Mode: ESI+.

{"title": "S1", "precursor_mz": 700.4513, "ions": [[517.3837, 100], [184.0729, 52], [641.3765, 50, "C32H59NaO9P+ (loss of C3H9N)"], [518.3883, 39], [146.9826, 28], [700.4555, 19, "C35H68NNaO9P+ (precursor)"], [642.3820, 18], [333.2373, 14, "C19H34NaO3+"], [495.4066, 9], [519.3901, 9]]}
-> C35H68NNaO9P+; most likely C35H68NO9P as [M+Na]+. No structure assigned. Likely class: Glycerophospholipids. Confidence 0.96. RT = 7.3 min

{"title": "S2", "precursor_mz": 414.1900, "ions": [[184.0738, 100], [136.0621, 34], [104.1076, 21, "C5H14NO+"], [236.0761, 17], [190.0719, 15, "C7H12NO5+"], [162.0487, 9], [244.1122, 7], [215.1445, 7, "C15H19O+"], [201.1349, 6], [147.1108, 6]]}
-> Tentatively the lipid LPC 8:1;O2 (C16H32NO9P, [M+H]+). This scan alone may not settle the call. Confidence 0.72. RT = 2.3 min

{"title": "S3", "precursor_mz": 373.1498, "ions": [[179.1057, 100, "C11H15O2+"], [197.1186, 86, "C11H17O3+"], [137.0617, 33], [133.1022, 29, "C10H13+"], [135.1172, 18, "C10H15+"], [163.0755, 17, "C10H11O2+"], [161.0972, 15, "C11H13O+"], [105.0733, 12], [134.0588, 11], [283.1340, 10]]}
-> C17H25O9+; most likely C17H24O9 as [M+H]+. No structure assigned. Confidence 0.78. RT = 2.7 min

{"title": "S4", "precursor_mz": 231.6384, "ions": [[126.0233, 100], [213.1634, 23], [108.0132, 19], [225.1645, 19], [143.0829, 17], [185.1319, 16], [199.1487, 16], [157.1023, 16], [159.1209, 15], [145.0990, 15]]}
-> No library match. No formula scored well. RT = 3.8 min

{"title": "S5", "precursor_mz": 516.3003, "ions": [[464.2805, 100], [462.2648, 55, "C26H40NO4S+ (loss of 3 H2O)"], [337.2492, 45, "C24H33O+"], [126.0222, 31, "C2H8NO3S+"], [208.0628, 29, "C7H14NO4S+"], [465.2832, 28], [339.2668, 25, "C24H35O+"], [227.1424, 25, "C16H19O+"], [319.2381, 18, "C24H31+"], [215.1782, 18, "C16H23+"]]}
-> The ion is C26H46NO7S+. Confidence 0.98. RT = 4.7 min

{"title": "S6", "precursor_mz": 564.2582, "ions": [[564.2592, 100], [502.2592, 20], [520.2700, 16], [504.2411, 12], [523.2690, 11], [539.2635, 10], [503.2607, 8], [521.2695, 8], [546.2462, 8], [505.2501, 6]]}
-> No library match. Ranked ion formulas (unconfirmed): C23H43NNaO13+, score 0.17. Precursor loses H2O to 546.2462, CO2 to 520.2700. RT = 7.4 min

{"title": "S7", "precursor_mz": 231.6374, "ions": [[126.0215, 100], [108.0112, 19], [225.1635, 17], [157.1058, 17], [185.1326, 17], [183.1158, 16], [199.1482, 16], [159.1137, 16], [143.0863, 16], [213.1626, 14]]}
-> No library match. No formula scored well. RT = 3.8 min

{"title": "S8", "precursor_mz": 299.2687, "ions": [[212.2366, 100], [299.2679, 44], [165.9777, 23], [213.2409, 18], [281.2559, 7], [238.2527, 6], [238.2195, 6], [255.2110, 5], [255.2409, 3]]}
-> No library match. Ranked ion formulas (unconfirmed): C17H35N2O2+, score 0.72. Top candidate: [M+H]+ of C17H34N2O2. If C17H35N2O2+: main product ions: 281.2559 C17H33N2O+, 238.2527 C16H32N+, 212.2366 C14H30N+. RT = 6.2 min

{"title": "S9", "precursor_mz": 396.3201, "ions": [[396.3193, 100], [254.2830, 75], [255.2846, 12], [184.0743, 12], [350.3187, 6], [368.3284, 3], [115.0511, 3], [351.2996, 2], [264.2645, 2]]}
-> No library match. Ranked ion formulas (unconfirmed): C22H42N3O3+, score 0.24. RT = 6.2 min

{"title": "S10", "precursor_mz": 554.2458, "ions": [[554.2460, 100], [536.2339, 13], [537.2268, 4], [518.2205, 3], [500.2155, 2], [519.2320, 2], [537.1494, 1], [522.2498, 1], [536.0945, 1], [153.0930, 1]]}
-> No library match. No formula scored well. Precursor loses H2O to 536.2339, 2 H2O to 518.2205, 3 H2O to 500.2155. RT = 3.7 min

{"title": "S11", "precursor_mz": 466.3267, "ions": [[327.2886, 100, "C20H39O3+"], [184.0713, 72, "C5H15NO4P+"], [98.9841, 35, "H4O4P+"], [296.2892, 29], [328.2889, 22], [155.0077, 16], [292.2992, 16, "C20H38N+"], [173.0167, 15], [367.3298, 11], [111.1159, 10, "C8H15+"]]}
-> Tentative composition C23H49NO6P+. Confidence 0.57. RT = 6.1 min

{"title": "S12", "precursor_mz": 546.3511, "ions": [[146.9820, 100], [341.3031, 93, "C21H41O3+"], [487.2770, 51, "C23H45NaO7P+ (loss of C3H9N)"], [342.3051, 21], [546.3516, 17, "C26H54NNaO7P+ (precursor)"], [184.0736, 16], [488.2832, 14], [285.2784, 6, "C18H37O2+"], [485.2600, 5], [104.1065, 5, "C5H14NO+"]]}
-> Probably LPC 18:0, C26H54NO7P, as [M+Na]+. Confidence 0.77. RT = 6.3 min

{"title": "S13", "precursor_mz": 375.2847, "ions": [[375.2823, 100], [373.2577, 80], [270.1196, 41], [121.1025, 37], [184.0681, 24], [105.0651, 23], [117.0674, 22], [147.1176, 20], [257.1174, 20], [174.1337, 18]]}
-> Tentative composition C22H40NaO3+. Another ion of the same compound would help confirm this. RT = 7.5 min

{"title": "S14", "precursor_mz": 389.2150, "ions": [[133.1008, 100, "C10H13+"], [177.1635, 97, "C13H21+"], [195.1383, 90, "C12H19O2+"], [175.1482, 83, "C13H19+"], [135.1168, 82, "C10H15+"], [119.0856, 29, "C9H11+"], [107.0829, 27], [195.1766, 26], [176.1503, 24], [387.1930, 23]]}
-> Tentative composition C19H33O8+. Another ion of the same compound would help confirm this. Confidence 0.54. RT = 2.9 min

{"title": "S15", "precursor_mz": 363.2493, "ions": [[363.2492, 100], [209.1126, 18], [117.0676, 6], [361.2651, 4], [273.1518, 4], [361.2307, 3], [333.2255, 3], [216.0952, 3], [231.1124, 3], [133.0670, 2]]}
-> Tentative composition C20H36NaO4+. This scan alone may not settle the call. RT = 7.0 min

{"title": "S16", "precursor_mz": 497.2926, "ions": [[464.2807, 100], [339.2665, 58, "C24H35O+"], [126.0226, 42], [215.1794, 40, "C16H23+"], [208.0641, 33], [399.3276, 30, "C27H43O2+ (loss of H2O4S)"], [321.2556, 28, "C24H33+"], [381.3120, 25], [213.1660, 23, "C13H25S+"], [229.1588, 23, "C16H21O+"]]}
-> C27H45O6S+; most likely C27H48O8S as [M+H-2H2O]+. No structure assigned. Likely class: Steroids and steroid derivatives. This scan alone may not settle the call. Confidence 0.76. RT = 4.9 min.
Ranked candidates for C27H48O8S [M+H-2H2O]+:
  CC(COS(=O)(=O)O)C(O)CCC(C)C1CCC2C3C(O)CC4CC(O)CCC4(C)C3CC(O)C12C 4%
  CC(CO)C(CCC(C)C1CCC2C3C(O)CC4CC(O)CCC4(C)C3CC(O)C12C)OS(=O)(=O)O (in silico) 3%
  5b-Cyprinol sulfate, CC(CCCC(CO)COS(=O)(=O)O)C1CCC2C3C(O)CC4CC(O)CCC4(C)C3CC(O)C12C 3%
  none of these 90%

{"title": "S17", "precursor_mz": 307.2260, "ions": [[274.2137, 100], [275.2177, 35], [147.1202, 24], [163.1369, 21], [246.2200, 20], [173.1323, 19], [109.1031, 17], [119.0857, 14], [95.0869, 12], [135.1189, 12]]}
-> Tentative composition C19H31O3+. RT = 4.7 min

{"title": "S18", "precursor_mz": 357.2406, "ions": [[119.0841, 100, "C9H11+"], [311.2337, 18, "C22H31O+ (loss of CH2O2)"], [355.2196, 17], [119.0616, 12], [120.0866, 12], [131.0802, 11], [143.0899, 10], [151.1138, 9], [175.0721, 9], [107.0877, 9]]}
-> Tentative composition C23H33O3+. Another ion of the same compound would help confirm this. Confidence 0.66. RT = 6.7 min

{"title": "S19", "precursor_mz": 427.1927, "ions": [[251.1588, 100, "C13H24NaO3+"], [427.1953, 28, "C19H32NaO9+ (precursor)"], [233.1522, 26], [252.1634, 16], [184.0733, 16], [199.0193, 14], [409.1784, 13, "C19H30NaO8+ (loss of H2O)"], [133.1029, 10], [251.1008, 7], [175.1469, 7]]}
-> Tentative composition C19H32NaO9+. Confidence 0.57. RT = 3.3 min

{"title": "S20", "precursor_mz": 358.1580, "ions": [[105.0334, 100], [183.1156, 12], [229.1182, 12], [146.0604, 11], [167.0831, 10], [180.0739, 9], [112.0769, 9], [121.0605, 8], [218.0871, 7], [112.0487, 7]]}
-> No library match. No formula scored well. By mass alone: 112.0769 C6H10NO+, 112.0487 C4H6N3O+. RT = 1.4 min

{"title": "S21", "precursor_mz": 336.2310, "ions": [[336.2298, 100, "C23H30NO+ (precursor)"], [321.2059, 11], [320.1989, 5, "C22H26NO+ (loss of CH4)"], [322.2083, 2], [306.1878, 1]]}
-> Tentative composition C23H30NO+. Confidence 0.61. RT = 7.5 min

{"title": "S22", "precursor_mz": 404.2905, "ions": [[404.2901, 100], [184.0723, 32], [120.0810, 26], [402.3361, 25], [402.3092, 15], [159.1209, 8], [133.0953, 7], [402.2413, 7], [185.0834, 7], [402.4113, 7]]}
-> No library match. No formula scored well. By mass alone: 133.0953 C5H13N2O2+, 120.0810 C8H10N+. RT = 7.4 min

{"title": "S23", "precursor_mz": 387.2003, "ions": [[175.1479, 100, "C13H19+"], [133.0996, 77, "C10H13+"], [119.0878, 29], [135.1168, 25, "C10H15+"], [193.1614, 10], [134.1057, 8], [105.0710, 7, "C8H9+"], [107.0856, 7, "C8H11+"], [172.0482, 6], [176.1509, 6]]}
-> C19H31O8+; most likely C19H30O8 as [M+H]+. No structure assigned. Confidence 0.79. RT = 2.5 min

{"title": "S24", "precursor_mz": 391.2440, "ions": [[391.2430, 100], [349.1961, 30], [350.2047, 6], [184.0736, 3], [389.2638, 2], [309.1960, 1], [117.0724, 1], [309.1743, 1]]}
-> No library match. Ranked ion formulas (unconfirmed): C18H35N2O7+, score 0.09. Precursor loses C3H6 to 349.1961. RT = 7.0 min

{"title": "S25", "precursor_mz": 259.1438, "ions": [[231.1493, 100, "C14H19N2O+ (loss of CO)"], [259.1440, 25, "C15H19N2O2+ (precursor)"], [216.1276, 22], [203.1524, 20, "C13H19N2+ (loss of C2O2)"], [188.1310, 17], [189.1020, 13, "C11H13N2O+ (loss of C4H6O)"], [214.1236, 13, "C14H16NO+ (loss of CH3NO)"], [232.1497, 13], [174.1152, 13], [122.0597, 11, "C7H8NO+"]]}
-> C15H19N2O2+; most likely C15H18N2O2 as [M+H]+. No structure assigned. Confidence 0.77. RT = 4.0 min.
Ranked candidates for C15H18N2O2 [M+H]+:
  CCC1=C(C)C(=O)NC1=Cc1[nH]c(C=O)c(C)c1C 14%
  none of these 86%

{"title": "S26", "precursor_mz": 268.1040, "ions": [[136.0625, 100, "C5H6N5+"], [137.0472, 21], [152.0550, 20, "C5H6N5O+"], [234.0975, 9], [153.0453, 9], [148.0807, 9], [197.1291, 8], [239.1032, 7], [140.0798, 7, "C6H10N3O+"], [169.1016, 7]]}
-> C10H14N5O4+; most likely C10H13N5O4 as [M+H]+. No structure assigned. Likely class: Purine nucleosides. Confidence 0.70. RT = 0.9 min.
Ranked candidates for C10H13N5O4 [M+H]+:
  Adenosine, Nc1ncnc2c1ncn2C1OC(CO)C(O)C1O 23%
  none of these 77%

{"title": "S27", "precursor_mz": 466.3268, "ions": [[184.0733, 100], [292.2954, 48], [98.9851, 23, "H4O4P+"], [293.3023, 15], [464.3440, 15], [149.1381, 12], [310.2908, 12], [121.1025, 11, "C9H13+"], [203.1817, 11], [155.0087, 10, "C3H8O5P+"]]}
-> Tentative composition C23H49NO6P+. This scan alone may not settle the call. Confidence 0.78. RT = 6.2 min

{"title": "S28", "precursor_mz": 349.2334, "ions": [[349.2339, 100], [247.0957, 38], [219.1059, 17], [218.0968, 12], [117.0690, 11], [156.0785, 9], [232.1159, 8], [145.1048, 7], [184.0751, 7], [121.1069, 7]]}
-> Tentative composition C21H33O4+. This spectrum alone may not be enough to confirm it. RT = 6.2 min

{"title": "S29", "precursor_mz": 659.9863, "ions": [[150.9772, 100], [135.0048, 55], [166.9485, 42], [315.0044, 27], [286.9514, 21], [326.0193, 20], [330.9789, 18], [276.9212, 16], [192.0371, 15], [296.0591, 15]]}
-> Reads as inorganic or metal-containing ion. This scan alone may not settle the call. Confidence 0.68. RT = 0.3 min

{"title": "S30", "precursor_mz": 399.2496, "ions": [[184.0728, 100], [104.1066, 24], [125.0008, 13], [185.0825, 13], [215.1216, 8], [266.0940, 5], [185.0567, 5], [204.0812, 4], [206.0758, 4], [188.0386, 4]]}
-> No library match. No formula scored well. By mass alone: 104.1066 C5H14NO+. RT = 2.5 min

{"title": "S31", "precursor_mz": 484.2302, "ions": [[184.0733, 100], [104.1074, 25, "C5H14NO+"], [484.2302, 13, "C20H39NO10P+ (precursor)"], [185.0769, 5], [466.2229, 4, "C20H37NO9P+ (loss of H2O)"], [184.0186, 3]]}
-> C20H39NO10P+; most likely C20H38NO10P as [M+H]+. No structure assigned. Likely class: Glycerophospholipids. Confidence 0.92. RT = 3.0 min.
Ranked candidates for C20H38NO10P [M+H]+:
  CCCCCC(=O)OCC(COP(=O)([O-])OCC[N+](C)(C)C)OC(=O)CCCCC(=O)O (in silico) 4%
  CCCCCCC(=O)OCC(COP(=O)([O-])OCC[N+](C)(C)C)OC(=O)CCCC(=O)O (in silico) 4%
  CCCCCC(=O)OC(COC(=O)CCCCC(=O)O)COP(=O)([O-])OCC[N+](C)(C)C (in silico) 3%
  none of these 89%

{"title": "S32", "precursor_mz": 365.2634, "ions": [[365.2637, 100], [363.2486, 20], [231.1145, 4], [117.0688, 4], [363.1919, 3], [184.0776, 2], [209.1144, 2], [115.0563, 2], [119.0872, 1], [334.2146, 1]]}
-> The ion is C20H38NaO4+. Another ion of the same compound would help confirm this. RT = 7.1 min

{"title": "S33", "precursor_mz": 514.2829, "ions": [[335.2349, 100, "C24H31O+"], [460.2493, 71, "C26H38NO4S+ (loss of 3 H2O)"], [227.1422, 66, "C16H19O+"], [209.1333, 66], [317.2224, 64, "C24H29+"], [126.0216, 62, "C2H8NO3S+"], [208.0644, 44, "C7H14NO4S+"], [225.1650, 36], [336.2425, 34], [199.1456, 34, "C15H19+"]]}
-> The ion is C26H44NO7S+. Likely class: Steroids and steroid derivatives. This scan alone may not settle the call. Confidence 0.98. RT = 3.5 min

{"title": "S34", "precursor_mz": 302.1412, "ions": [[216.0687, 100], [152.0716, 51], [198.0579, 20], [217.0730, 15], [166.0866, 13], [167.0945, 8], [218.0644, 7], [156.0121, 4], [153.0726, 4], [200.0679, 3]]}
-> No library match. Ranked ion formulas (unconfirmed): C14H24NO4S+, score 0.50. RT = 3.2 min

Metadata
Source given for the study: animalia
Mass spectrometer: maXis
Preparation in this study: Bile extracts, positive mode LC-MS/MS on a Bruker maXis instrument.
Material: bile
Method: positive mode LC-MS/MS, maXis
Dataset: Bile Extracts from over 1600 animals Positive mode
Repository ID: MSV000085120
